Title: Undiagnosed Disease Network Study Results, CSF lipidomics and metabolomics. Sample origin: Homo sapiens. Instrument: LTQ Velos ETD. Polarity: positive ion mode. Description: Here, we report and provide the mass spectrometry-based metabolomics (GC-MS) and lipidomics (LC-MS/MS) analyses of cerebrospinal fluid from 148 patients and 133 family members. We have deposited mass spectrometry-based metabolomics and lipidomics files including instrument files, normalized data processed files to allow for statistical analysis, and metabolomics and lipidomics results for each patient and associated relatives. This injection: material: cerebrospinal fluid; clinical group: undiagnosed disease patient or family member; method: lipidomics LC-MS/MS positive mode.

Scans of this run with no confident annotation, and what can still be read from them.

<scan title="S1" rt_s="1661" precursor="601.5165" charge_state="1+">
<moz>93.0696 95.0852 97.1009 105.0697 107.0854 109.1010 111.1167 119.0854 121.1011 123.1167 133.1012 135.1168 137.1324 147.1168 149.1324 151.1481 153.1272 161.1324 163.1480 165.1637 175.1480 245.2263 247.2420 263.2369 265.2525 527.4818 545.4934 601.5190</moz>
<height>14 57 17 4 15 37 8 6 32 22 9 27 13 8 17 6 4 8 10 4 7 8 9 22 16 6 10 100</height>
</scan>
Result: Ion C39H69O4+, likely [M+H-H2O]+ of C39H70O5; structure open.
Fragment ions: 93.0696 C7H9+; 95.0852 C7H11+; 97.1009 C7H13+; 105.0697 C8H9+; 107.0854 C8H11+; 109.1010 C8H13+; 111.1167 C8H15+; 119.0854 C9H11+; 121.1011 C9H13+; 123.1167 C9H15+; 133.1012 C10H13+; 135.1168 C10H15+; 137.1324 C10H17+; 147.1168 C11H15+; 149.1324 C11H17+; 151.1481 C11H19+; 153.1272 C10H17O+; 161.1324 C12H17+; 163.1480 C12H19+; 165.1637 C12H21+; 175.1480 C13H19+; 245.2263 C18H29+; 247.2420 C18H31+; 263.2369 C18H31O+; 265.2525 C18H33O+; 527.4818 C36H63O2+ (loss of C3H6O2); 545.4934 C36H65O3+ (loss of C3H4O); 601.5190 C39H69O4+ precursor

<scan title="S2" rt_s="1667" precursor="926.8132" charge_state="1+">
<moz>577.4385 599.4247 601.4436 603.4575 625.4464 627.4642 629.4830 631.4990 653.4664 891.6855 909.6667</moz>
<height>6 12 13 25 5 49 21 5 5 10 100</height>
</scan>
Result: Best ion formula, uncertain: C59H108NO6+. Some main peaks are unassigned, so the spectrum may be mixed.

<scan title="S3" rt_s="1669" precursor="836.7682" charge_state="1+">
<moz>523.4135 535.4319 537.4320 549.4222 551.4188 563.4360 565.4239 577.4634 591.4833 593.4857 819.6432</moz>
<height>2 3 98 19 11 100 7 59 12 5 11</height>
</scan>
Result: Composition C52H102NO6+; not identified further. This scan alone may not settle the call. Some main peaks are unassigned, so the spectrum may be mixed.

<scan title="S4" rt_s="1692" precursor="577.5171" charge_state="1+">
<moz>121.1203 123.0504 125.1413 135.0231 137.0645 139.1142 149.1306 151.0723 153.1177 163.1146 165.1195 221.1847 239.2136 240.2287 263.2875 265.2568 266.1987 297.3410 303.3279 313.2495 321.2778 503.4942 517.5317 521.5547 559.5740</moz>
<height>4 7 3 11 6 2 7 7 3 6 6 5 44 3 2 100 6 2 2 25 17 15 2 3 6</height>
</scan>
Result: Best ion formula, uncertain: C37H69O4+.

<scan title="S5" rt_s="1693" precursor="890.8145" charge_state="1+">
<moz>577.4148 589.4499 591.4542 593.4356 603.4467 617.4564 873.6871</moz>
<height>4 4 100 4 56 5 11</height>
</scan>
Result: Composition C56H108NO6+; not identified further. This scan alone may not settle the call. Some main peaks are unassigned, so the spectrum may be mixed.

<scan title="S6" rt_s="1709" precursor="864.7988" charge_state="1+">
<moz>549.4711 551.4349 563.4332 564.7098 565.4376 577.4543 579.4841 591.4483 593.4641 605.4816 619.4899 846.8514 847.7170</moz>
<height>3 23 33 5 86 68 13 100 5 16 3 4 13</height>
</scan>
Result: Composition C54H106NO6+; not identified further. This scan alone may not settle the call. Some main peaks are unassigned, so the spectrum may be mixed.

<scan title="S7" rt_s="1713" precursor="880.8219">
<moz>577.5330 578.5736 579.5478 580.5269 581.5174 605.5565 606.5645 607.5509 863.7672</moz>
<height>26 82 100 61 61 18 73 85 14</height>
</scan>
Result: Composition C55H108NO6+; not identified further. The selected precursor is its M+2 isotope peak.

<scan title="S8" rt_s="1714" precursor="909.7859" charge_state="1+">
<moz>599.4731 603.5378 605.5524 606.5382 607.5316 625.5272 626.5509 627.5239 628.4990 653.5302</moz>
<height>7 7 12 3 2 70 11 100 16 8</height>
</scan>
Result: Composition C57H106NaO6+; not identified further. This scan alone may not settle the call. Some main peaks are unassigned, so the spectrum may be mixed.

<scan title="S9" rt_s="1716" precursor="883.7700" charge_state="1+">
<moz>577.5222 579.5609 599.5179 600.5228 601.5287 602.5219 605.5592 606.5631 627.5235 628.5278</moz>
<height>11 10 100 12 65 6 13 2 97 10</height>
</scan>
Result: Composition C55H104NaO6+; not identified further. This scan alone may not settle the call.

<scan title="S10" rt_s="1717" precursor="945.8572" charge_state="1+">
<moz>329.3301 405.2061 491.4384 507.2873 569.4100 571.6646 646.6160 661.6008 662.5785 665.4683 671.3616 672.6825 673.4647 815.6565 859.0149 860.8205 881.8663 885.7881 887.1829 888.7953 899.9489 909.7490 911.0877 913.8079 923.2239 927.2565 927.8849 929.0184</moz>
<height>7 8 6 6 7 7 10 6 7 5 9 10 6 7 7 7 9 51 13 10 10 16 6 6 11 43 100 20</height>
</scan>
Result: Best ion formula, uncertain: C59H113N2O6+. This ion alone may not settle the call.

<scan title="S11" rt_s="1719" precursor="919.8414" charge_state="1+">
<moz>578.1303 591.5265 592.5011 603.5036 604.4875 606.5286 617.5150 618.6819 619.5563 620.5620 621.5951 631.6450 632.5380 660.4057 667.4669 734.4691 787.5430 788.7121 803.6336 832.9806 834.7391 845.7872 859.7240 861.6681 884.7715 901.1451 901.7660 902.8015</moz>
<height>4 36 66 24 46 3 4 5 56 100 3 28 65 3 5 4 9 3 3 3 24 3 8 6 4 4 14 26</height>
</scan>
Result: Best ion formula, uncertain: C57H111N2O6+. This ion alone may not settle the call.

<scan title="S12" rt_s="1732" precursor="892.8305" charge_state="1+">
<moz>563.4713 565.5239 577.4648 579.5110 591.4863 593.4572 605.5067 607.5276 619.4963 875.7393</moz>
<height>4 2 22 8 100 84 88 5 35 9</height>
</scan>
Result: Composition C56H110NO6+; not identified further. This scan alone may not settle the call. Some main peaks are unassigned, so the spectrum may be mixed.

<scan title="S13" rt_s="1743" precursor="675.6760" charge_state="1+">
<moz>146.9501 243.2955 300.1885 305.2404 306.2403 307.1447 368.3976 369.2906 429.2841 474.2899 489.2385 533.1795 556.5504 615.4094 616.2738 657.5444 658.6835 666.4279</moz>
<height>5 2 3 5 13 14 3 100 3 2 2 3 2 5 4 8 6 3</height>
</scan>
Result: Candidate ion formulas, none certain: C44H87N2O2+, score 0.15.

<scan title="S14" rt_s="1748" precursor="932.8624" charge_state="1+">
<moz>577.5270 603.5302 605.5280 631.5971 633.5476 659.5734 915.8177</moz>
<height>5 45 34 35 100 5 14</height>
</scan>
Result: Composition C59H114NO6+; not identified further. This scan alone may not settle the call.

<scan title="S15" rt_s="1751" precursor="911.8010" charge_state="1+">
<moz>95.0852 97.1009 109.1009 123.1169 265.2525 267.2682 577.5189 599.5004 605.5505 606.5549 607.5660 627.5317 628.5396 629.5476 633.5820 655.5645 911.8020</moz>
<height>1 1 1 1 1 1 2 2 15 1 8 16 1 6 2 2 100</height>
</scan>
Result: Ion C57H108NaO6+, likely [M+Na]+ of C57H108O6; structure open. Class: Glycerolipids.
Fragment ions: 95.0852 C7H11+; 97.1009 C7H13+; 109.1009 C8H13+; 265.2525 C18H33O+; 267.2682 C18H35O+; 577.5189 C37H69O4+; 599.5004 C37H68NaO4+; 605.5505 C39H73O4+; 607.5660 C39H75O4+; 627.5317 C39H72NaO4+; 633.5820 C41H77O4+; 655.5645 C41H76NaO4+; 911.8020 C57H108NaO6+ precursor
